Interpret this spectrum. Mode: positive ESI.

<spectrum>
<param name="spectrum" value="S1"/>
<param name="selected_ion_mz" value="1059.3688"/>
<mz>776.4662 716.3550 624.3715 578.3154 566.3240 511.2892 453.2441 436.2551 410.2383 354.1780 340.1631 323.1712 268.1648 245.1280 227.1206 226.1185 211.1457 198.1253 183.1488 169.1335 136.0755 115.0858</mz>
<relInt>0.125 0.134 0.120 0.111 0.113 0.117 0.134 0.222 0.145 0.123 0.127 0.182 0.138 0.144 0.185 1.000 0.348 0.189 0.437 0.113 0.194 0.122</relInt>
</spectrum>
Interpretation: Fragments with one fitting formula: 115.0858 C5H11N2O+. It comes off at 298 s.

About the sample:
Organism or sample type: Homo sapiens
Mass spectrometer: maXis
Sample: extract: methanol-water (4:1); clinical group: healthy; method: positive ESI, C18 RP-UPLC, maXis Impact, 10 uL injection; material: breast milk
Repository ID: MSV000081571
